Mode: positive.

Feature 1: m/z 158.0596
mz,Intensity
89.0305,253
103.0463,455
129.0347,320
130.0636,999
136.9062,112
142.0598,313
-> Tentative composition C10H8NO+. This ion alone may not settle the call. Observed at 8.8 min.

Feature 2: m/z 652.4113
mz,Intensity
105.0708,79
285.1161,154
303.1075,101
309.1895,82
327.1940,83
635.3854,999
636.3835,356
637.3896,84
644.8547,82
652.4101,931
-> Mass differences fit NH3 to 635.3854. Tentative formulas, best first: C41H54N3O4+ 0.30; C34H58N3O9+ 0.16; C32H63NO10P+ 0.10. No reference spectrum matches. Observed at 8.8 min.

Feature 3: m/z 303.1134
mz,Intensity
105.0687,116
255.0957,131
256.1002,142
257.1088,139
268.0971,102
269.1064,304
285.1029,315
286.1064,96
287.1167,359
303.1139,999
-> Tentative composition C19H15N2O2+. Observed at 8.9 min.

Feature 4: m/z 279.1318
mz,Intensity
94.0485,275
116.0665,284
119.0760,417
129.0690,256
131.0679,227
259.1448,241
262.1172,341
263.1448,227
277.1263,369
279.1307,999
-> Formula: undetermined. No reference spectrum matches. Observed at 8.9 min.

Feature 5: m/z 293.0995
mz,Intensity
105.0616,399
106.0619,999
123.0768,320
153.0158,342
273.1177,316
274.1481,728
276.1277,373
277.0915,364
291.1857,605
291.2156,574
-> Formula: undetermined. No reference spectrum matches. Observed at 8.9 min.

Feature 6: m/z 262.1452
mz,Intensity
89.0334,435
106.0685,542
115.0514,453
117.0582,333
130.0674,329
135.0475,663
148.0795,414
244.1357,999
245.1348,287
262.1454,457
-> Tentative formulas, best first: C12H24NO3S+ 0.68. Top candidate: [M+H]+ of C12H23NO3S. If C12H24NO3S+: peaks explained: 244.1357 C12H22NO2S+, 148.0795 C6H14NOS+, 135.0475 C5H11O2S+, 130.0674 C6H12NS+, 106.0685 C4H12NS+. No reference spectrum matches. Observed at 8.9 min.

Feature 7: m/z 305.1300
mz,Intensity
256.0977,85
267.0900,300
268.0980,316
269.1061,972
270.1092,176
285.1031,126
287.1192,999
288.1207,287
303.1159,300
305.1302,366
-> Tentative composition C19H17N2O2+. Observed at 8.9 min.
Annotated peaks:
305.1302 precursor
287.1192 C19H15N2O+ (H2O lost)
269.1061 C19H13N2+ (2 H2O lost)

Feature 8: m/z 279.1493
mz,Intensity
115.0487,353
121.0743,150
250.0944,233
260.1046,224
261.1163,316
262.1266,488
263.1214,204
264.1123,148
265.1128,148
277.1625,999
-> Tentative composition C18H19N2O+. This ion alone may not settle the call. Observed at 9.0 min.

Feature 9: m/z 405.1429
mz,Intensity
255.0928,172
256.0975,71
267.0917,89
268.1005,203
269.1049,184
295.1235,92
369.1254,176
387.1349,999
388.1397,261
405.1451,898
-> Tentative formulas, best first: C23H21N2O5+ 0.54; C20H22FN2O6+ 0.20. If C23H21N2O5+: peaks explained: 387.1349 C23H19N2O4+, 369.1254 C23H17N2O3+, 295.1235 C21H15N2+, 269.1049 C19H13N2+, 267.0917 C19H11N2+, 255.0928 C18H11N2+. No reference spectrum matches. Observed at 9.0 min.

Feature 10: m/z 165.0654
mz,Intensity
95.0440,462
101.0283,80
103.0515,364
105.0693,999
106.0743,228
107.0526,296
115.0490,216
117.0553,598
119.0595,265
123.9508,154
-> Tentative composition C8H9N2O2+. Observed at 9.0 min.

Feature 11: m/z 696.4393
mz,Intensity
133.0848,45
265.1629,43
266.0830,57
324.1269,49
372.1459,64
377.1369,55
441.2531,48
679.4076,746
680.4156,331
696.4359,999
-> Tentatively HO-PEG15-OH, OCCOCCOCCOCCOCCOCCOCCOCCOCCOCCOCCOCCOCCOCCOCCO (C30H62O16, [M+NH4]+). Observed at 9.1 min.
Annotated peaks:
696.4359 precursor
679.4076 C30H63O16+ (NH3 lost)
324.1269 C12H22NO9+
266.0830 C9H16NO8+
265.1629 C12H25O6+
133.0848 C6H13O3+
Possible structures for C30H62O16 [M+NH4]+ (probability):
HO-PEG15-OH, OCCOCCOCCOCCOCCOCCOCCOCCOCCOCCOCCOCCOCCOCCOCCO (53%)
none of these (47%)

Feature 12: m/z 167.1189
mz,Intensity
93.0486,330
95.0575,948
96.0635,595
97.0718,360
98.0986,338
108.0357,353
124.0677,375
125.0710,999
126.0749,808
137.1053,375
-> Tentative composition C9H15N2O+. Some main peaks are unassigned, so the spectrum may be mixed. Observed at 9.1 min.

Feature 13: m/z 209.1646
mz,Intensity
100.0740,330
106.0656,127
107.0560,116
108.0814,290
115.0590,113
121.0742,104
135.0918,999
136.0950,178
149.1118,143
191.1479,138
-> Fragments with one fitting formula: 108.0814 C7H10N+. Tentative formulas, best first: C12H21N2O+ 0.33. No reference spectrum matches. Observed at 9.1 min.

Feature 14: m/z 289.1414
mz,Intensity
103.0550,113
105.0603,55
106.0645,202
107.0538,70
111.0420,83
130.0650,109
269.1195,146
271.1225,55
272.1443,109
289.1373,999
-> Fragments with one fitting formula: 130.0650 C9H8N+. Formula: undetermined. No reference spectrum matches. Observed at 9.2 min.

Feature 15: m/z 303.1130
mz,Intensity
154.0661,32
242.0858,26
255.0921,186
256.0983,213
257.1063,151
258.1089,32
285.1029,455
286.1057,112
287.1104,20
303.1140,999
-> Mass differences fit H2O to 285.1029, CH2O2 to 257.1063. Tentative formulas, best first: C19H15N2O2+ 0.53; C16H16FN2O3+ 0.44. Top candidate: [M+H]+ of C19H14N2O2. If C19H15N2O2+: fragments: 285.1029 C19H13N2O+, 257.1063 C18H13N2+, 255.0921 C18H11N2+. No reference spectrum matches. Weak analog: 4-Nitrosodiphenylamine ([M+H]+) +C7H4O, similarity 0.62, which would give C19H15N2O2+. Observed at 9.2 min.

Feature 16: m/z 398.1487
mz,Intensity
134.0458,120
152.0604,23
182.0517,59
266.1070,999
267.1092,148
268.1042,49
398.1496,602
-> C16H24N5O5S+; most likely C16H23N5O5S as [M+H]+. No structure assigned. Class: Purine nucleosides. Observed at 9.2 min.
Annotated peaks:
398.1496 precursor
266.1070 C11H16N5OS+ (C5H8O4 lost)
Possible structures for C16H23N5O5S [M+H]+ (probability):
2-Methylthioribosyl-trans-zeatin, CSc1nc(NCC=C(C)CO)c2ncn(C3OC(CO)C(O)C3O)c2n1 (15%)
CSc1nc(NC(O)C=C(C)C)c2ncn(C3OC(CO)C(O)C3O)c2n1 (11%)
none of these (74%)

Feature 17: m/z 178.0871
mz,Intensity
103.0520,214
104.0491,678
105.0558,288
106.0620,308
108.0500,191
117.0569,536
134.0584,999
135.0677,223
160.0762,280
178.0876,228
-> C10H12NO2+; most likely C10H11NO2 as [M+H]+. No structure assigned. Observed at 9.2 min.
Annotated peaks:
160.0762 C10H10NO+ (H2O lost)
134.0584 C8H8NO+ (C2H4O lost)
104.0491 C7H6N+ (C3H6O2 lost)
103.0520 C8H7+ (C2H5NO2 lost)

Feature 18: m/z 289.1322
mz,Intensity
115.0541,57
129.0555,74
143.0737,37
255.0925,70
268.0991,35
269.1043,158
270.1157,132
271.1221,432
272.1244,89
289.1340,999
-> Mass differences fit H2O to 271.1221. Tentative formulas, best first: C19H17N2O+ 0.85; C11H21N4O3S+ 0.08. Top candidate: [M+H]+ of C19H16N2O. If C19H17N2O+: fragments: 271.1221 C19H15N2+, 255.0925 C18H11N2+, 115.0541 C9H7+. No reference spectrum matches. Observed at 9.3 min.

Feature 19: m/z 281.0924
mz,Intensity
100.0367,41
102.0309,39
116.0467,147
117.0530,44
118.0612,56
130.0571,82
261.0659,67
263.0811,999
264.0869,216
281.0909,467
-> Tentative composition C16H13N2O3+. Observed at 9.3 min.
Annotated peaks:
281.0909 precursor
263.0811 C16H11N2O2+ (H2O lost)

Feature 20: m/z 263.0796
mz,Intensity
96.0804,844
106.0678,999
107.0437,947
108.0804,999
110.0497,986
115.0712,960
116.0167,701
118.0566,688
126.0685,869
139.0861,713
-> Formula: undetermined. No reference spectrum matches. Observed at 9.3 min.

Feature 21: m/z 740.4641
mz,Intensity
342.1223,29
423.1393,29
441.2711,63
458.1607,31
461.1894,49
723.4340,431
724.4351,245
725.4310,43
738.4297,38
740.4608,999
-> Mass differences fit NH3 to 723.4340. Tentative formulas, best first: C45H62N3O6+ 0.15. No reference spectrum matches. Observed at 9.3 min.

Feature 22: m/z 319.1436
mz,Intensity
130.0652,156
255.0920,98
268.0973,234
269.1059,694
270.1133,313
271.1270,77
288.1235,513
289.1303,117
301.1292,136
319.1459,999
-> Mass differences fit H2O to 301.1292, CH2O to 289.1303. Tentative formulas, best first: C20H19N2O2+ 0.83; C12H23N4O4S+ 0.09. Top candidate: [M+H]+ of C20H18N2O2. If C20H19N2O2+: assigned ions: 301.1292 C20H17N2O+, 289.1303 C19H17N2O+, 269.1059 C19H13N2+, 255.0920 C18H11N2+, 130.0652 C9H8N+. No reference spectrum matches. Observed at 9.4 min.

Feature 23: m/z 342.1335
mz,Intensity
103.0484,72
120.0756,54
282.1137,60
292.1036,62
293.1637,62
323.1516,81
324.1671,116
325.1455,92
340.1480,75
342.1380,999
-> Fragments with one fitting formula: 103.0484 C3H7N2O2+. Formula: undetermined. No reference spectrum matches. Observed at 9.4 min.

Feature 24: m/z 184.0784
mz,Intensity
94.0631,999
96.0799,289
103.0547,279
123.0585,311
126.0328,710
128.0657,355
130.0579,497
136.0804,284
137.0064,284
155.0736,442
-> Formula: undetermined. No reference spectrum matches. Observed at 9.4 min.

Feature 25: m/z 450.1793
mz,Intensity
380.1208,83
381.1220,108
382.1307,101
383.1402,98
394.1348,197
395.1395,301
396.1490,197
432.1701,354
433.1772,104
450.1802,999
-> Tentative formulas, best first: C28H24N3O3+ 0.21. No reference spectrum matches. Observed at 9.4 min.

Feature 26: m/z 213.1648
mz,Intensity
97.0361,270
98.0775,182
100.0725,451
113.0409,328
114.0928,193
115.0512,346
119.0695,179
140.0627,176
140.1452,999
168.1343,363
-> Formula: undetermined. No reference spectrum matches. Observed at 9.4 min.

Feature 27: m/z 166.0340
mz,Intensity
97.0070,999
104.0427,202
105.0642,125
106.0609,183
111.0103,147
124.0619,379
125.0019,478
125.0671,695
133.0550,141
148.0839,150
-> Formula: undetermined. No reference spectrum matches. Observed at 9.5 min.

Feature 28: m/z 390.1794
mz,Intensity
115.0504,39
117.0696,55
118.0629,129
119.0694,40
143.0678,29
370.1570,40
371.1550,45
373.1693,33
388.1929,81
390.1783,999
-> Fragments with one fitting formula: 119.0694 C5H11O3+, 117.0696 C9H9+. Formula: undetermined. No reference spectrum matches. Observed at 9.5 min.

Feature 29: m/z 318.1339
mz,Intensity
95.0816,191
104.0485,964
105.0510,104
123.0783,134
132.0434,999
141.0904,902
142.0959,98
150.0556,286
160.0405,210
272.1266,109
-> Tentative composition C17H20NO5+. Observed at 9.5 min.
Annotated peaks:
272.1266 C16H18NO3+ (CH2O2 lost)
150.0556 C8H8NO2+ (C9H12O3 lost)
141.0904 C8H13O2+ (C9H7NO3 lost)
132.0434 C8H6NO+ (C9H14O4 lost)
123.0783 C8H11O+ (C9H9NO4 lost)
104.0485 C7H6N+

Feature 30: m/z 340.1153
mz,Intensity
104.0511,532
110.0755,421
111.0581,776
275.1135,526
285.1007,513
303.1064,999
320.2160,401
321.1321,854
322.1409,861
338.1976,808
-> Formula: undetermined. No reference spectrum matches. Observed at 9.5 min.

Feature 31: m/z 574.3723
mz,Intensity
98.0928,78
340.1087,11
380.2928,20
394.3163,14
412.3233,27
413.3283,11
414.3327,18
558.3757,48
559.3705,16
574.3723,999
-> Formula: undetermined. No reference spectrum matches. Observed at 9.5 min.

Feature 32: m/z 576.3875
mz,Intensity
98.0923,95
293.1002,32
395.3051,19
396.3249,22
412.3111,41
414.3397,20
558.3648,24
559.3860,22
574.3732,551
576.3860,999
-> The ion is C33H54NO7+. Observed at 9.6 min.

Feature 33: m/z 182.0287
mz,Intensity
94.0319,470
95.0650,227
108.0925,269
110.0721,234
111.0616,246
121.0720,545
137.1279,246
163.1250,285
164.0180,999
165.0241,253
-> Mass differences fit H2O to 164.0180. Formula: undetermined. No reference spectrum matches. Observed at 9.6 min.

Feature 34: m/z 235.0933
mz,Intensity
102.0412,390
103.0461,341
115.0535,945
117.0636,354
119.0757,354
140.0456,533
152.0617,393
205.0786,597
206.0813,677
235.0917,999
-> Fragments with one fitting formula: 117.0636 C4H9N2O2+. Formula: undetermined. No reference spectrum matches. Observed at 9.6 min.

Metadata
Species: Bacillus tequilensis
Mass spectrometer: micrOTOF-Q II
Study design: Marine bacteria isolated from Brazilian waters were grown in A1 liquid medium and extracted with ethyl acetate. The design compares different isolates against a medium-only control.
Preparation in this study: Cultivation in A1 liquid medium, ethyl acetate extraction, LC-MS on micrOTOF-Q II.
Strain: BRB-191
Material: bacterial culture extract
Extract: ethyl acetate
Medium: A1 liquid medium
Method: micrOTOF-Q II
Project: Marine Bacteria from Sao / Brazil
Tags: Marine, Bacteria
